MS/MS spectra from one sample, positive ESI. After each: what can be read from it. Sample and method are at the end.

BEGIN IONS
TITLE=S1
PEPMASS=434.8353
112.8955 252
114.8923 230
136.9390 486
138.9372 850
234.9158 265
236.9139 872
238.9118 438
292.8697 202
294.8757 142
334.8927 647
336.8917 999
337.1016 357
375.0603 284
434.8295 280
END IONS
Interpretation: Reads as inorganic or metal-containing ion. Estimated probability 0.80. Elutes at 0.4 min.

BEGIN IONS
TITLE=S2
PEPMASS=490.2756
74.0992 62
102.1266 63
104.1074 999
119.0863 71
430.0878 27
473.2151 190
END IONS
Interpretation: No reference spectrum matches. Formula: undetermined. Low-mass fragments fit 119.0863 C9H11+, 104.1074 C5H14NO+, 102.1266 C6H16N+. Commonly read as 104.1074 (choline), though other structures fit. Elutes at 0.5 min.

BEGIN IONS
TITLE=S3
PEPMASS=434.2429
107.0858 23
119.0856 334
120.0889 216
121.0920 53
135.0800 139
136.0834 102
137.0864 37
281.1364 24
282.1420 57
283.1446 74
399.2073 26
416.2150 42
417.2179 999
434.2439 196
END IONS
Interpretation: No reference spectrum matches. Ranked ion formulas (unconfirmed): C26H32N3O3+ (score 0.89, explains 76%). The first would be C26H31N3O3 as [M+H]+. If C26H32N3O3+: fragment formulas: 417.2179 C26H29N2O3+, 283.1446 C17H19N2O2+, 135.0800 C9H11O+, 119.0856 C9H11+. Mass differences fit NH3 to 417.2179. Elutes at 0.8 min.

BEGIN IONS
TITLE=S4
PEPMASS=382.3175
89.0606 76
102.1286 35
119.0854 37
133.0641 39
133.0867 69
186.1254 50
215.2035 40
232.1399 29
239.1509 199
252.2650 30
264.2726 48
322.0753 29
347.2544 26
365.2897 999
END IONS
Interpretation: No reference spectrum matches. Formula: undetermined. Mass differences fit NH3 to 365.2897. Low-mass fragments fit 133.0867 C6H13O3+, 89.0606 C4H9O2+. Elutes at 1.0 min.

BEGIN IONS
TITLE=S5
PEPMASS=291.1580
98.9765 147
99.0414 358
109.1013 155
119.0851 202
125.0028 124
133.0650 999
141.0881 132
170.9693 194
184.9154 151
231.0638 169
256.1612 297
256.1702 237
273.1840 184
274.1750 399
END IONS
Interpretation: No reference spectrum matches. Formula: undetermined. Low-mass fragments fit 119.0851 C9H11+, 109.1013 C8H13+. Elutes at 1.2 min.

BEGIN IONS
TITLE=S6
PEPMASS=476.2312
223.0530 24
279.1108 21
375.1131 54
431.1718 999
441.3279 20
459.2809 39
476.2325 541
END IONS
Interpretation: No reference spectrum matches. Ranked ion formulas (unconfirmed): C22H40NO6P2+ (score 0.11, explains 77%). Mass differences fit C2H7N to 431.1718. Elutes at 1.4 min.

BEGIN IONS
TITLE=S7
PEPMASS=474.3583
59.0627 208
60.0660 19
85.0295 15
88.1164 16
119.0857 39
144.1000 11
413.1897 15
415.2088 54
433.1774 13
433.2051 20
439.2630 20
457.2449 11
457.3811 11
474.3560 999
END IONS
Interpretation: Best ion formula, uncertain: C29H48NO4+. A better scan would help confirm this. Elutes at 1.5 min.

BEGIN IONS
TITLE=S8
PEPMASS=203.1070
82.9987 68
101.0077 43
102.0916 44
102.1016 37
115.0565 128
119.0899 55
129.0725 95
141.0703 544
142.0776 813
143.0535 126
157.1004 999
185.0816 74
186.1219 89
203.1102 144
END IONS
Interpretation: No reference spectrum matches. Ranked ion formulas (unconfirmed): C13H15O2+ (score 0.96, explains 41%). If C13H15O2+: fragment formulas: 157.1004 C12H13+, 141.0703 C11H9+. Elutes at 1.5 min.

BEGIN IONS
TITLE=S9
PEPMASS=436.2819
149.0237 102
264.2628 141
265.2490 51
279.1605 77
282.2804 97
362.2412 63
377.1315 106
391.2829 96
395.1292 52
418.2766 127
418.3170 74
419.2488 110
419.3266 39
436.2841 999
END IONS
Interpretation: The ion is C21H43NO6P+. A better scan would help confirm this. Elutes at 1.5 min.

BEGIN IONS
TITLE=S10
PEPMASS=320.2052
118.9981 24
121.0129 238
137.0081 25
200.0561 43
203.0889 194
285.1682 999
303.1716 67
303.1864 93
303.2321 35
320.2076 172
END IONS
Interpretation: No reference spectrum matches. Ranked ion formulas (unconfirmed): C15H30NO6+ (score 0.46, explains 52%); C19H30NOS+ (score 0.13, explains 39%). Mass differences fit H2O + NH3 to 285.1682. Elutes at 1.7 min.

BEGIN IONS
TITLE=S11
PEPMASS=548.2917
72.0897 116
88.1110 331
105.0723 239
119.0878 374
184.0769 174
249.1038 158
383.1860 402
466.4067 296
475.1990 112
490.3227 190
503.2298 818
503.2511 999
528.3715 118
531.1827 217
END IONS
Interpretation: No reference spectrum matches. Ranked ion formulas (unconfirmed): C26H46NO9S+ (score 0.09, explains 67%). Low-mass fragments fit 88.1110 C5H14N+. Elutes at 1.7 min.

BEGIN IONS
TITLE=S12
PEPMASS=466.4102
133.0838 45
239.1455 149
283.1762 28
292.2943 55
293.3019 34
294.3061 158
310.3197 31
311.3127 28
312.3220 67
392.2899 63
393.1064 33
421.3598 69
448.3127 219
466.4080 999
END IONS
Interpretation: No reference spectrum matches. Formula: undetermined. Elutes at 2.1 min.

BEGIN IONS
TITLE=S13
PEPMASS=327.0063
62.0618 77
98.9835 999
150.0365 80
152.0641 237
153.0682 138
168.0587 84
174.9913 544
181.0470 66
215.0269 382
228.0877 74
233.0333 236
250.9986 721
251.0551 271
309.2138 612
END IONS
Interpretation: [M+H]+ of C9H18Cl3O4P; a weak lead is Tris(1-chloro-2-propyl)phosphate, CC(CCl)OP(=O)(OC(C)CCl)OC(C)CCl or something close to it. Class: Organic phosphoric acids and derivatives. Estimated probability 0.51. Elutes at 2.6 min.
Ranked candidates for C9H18Cl3O4P [M+H]+: Tris(1-chloro-2-propyl)phosphate, CC(CCl)OP(=O)(OC(C)CCl)OC(C)CCl, p=0.10; not listed, p=0.90

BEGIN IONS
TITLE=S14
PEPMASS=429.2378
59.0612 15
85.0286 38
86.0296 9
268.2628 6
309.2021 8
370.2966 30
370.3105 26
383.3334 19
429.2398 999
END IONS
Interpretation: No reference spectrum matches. Formula: undetermined. Low-mass fragments fit 85.0286 C4H5O2+, 59.0612 C2H7N2+. Elutes at 2.8 min.

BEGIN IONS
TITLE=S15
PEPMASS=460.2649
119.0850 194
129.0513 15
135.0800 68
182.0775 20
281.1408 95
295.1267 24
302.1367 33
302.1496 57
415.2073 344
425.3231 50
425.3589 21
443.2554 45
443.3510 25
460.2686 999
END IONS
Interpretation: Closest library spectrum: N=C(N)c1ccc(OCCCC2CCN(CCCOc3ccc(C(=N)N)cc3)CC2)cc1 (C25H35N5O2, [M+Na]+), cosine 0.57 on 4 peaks; too weak to name it. Ranked ion formulas (unconfirmed): C21H38N3O8+ (score 0.10, explains 62%). Mass differences fit C2H7N to 415.2073. Low-mass fragments fit 119.0850 C9H11+. Elutes at 3.0 min.

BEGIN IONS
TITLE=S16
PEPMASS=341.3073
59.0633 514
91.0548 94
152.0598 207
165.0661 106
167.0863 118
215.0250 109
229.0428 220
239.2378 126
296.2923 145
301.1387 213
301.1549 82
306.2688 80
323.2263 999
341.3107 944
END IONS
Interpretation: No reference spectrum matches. Formula: undetermined. Low-mass fragments fit 91.0548 C7H7+. Elutes at 3.1 min.

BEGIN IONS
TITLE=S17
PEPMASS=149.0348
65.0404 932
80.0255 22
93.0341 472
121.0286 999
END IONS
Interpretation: Best ion formula, uncertain: C7H5N2O2+. Elutes at 3.1 min.

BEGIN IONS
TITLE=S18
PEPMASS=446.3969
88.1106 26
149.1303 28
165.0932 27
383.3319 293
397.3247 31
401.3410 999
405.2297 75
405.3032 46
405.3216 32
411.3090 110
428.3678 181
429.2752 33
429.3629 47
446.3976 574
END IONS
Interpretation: Best ion formula, uncertain: C29H52NO2+. Estimated probability 0.52. Elutes at 3.5 min.
Peaks: 383.3319 C27H43O+ (C2H9NO lost); 401.3410 C27H45O2+ (C2H7N lost); 446.3976 precursor
Ranked candidates for C29H53NO3 [M+H-H2O]+: CCNCCCC(C)(O)C1CCC2(C)C1C(O)CC1C3(C)CCC(O)C(C)(C)C3CCC12C, p=0.21; not listed, p=0.79

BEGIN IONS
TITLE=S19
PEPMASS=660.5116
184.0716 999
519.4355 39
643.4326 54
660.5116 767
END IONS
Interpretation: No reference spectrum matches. Ranked ion formulas (unconfirmed): C40H71NO4P+ (score 0.12, explains 70%). Elutes at 5.1 min.

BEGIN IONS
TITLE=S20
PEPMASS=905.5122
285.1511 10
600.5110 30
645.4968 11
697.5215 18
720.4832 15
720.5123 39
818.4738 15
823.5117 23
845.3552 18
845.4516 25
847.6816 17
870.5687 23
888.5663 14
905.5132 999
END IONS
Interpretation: Tentatively the lipid PI 38:6 (C47H79O13P, [M+Na]+). Estimated probability 0.59. Elutes at 5.2 min.
Peaks: 845.4516 C44H71NaO12P+ (C3H8O lost); 905.5132 precursor

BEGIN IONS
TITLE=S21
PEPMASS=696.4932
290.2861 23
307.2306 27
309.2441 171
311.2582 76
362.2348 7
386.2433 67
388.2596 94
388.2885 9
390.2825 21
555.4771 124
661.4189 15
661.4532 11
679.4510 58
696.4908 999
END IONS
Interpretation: Likely the lipid PE O-34:5 (C39H70NO7P, [M+H]+). Estimated probability 0.72. Elutes at 5.9 min.
Peaks: 307.2306 C22H29N+•; 311.2582 C19H35O3+; 386.2433 C20H37NO4P+; 388.2596 C20H39NO4P+; 555.4771 C37H63O3+; 696.4908 precursor

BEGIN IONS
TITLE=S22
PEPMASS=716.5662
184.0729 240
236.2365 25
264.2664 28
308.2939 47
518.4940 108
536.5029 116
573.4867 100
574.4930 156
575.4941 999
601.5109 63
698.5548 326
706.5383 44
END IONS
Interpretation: The ion is C40H78NO9+. Elutes at 6.1 min.

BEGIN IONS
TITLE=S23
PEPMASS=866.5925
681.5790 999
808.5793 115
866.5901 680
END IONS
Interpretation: The ion is C48H85NO10P+. Elutes at 6.4 min.

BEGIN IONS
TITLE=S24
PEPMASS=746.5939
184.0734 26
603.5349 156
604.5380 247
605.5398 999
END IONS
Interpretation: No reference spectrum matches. Ranked ion formulas (unconfirmed): C45H80NO7+ (score 0.43, explains 95%). Elutes at 7.0 min.

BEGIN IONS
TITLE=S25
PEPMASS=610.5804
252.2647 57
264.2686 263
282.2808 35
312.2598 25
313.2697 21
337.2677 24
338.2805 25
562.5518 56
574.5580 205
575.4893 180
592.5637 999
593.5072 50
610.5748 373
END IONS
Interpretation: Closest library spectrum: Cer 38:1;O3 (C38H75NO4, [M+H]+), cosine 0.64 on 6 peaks; too weak to name it. Formula: undetermined. Mass differences fit 2 H2O to 574.5580. Elutes at 7.2 min.

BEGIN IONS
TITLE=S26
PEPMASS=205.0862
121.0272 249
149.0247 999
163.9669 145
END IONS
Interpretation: Best ion formula, uncertain: C12H13O3+. May be an in-source fragment. Elutes at 7.6 min.

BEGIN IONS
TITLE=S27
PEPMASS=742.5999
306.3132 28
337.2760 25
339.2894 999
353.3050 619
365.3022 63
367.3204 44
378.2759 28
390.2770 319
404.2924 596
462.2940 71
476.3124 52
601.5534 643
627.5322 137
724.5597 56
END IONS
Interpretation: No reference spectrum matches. Ranked ion formulas (unconfirmed): C46H80NO6+ (score 0.20, explains 96%). Elutes at 7.6 min.

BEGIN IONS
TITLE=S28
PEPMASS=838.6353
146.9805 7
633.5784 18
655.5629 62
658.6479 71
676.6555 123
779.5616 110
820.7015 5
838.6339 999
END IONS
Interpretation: Likely the lipid PC 38:1 (C46H90NO8P, [M+Na]+). Estimated probability 0.86. Elutes at 8.2 min.
Peaks: 146.9805 C2H5NaO4P+; 838.6339 precursor

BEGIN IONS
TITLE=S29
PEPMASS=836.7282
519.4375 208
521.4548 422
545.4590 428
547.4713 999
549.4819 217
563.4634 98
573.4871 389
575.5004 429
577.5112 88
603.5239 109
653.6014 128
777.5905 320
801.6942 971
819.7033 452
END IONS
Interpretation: Best ion formula, uncertain: C51H98NO7+. Elutes at 8.8 min.
Peaks: 519.4375 C33H59O4+; 521.4548 C33H61O4+; 547.4713 C35H63O4+; 563.4634 C35H63O5+; 575.5004 C37H67O4+; 603.5239 C38H69NO4+•; 801.6942 C51H93O6+ (H2O + NH3 lost); 819.7033 C51H95O7+ (NH3 lost)

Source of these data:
Source: Mus musculus
Treatment: high-fat diet
Material: sciatic nerve
Strain: C57BL/6
Time: 16 weeks of age
Study: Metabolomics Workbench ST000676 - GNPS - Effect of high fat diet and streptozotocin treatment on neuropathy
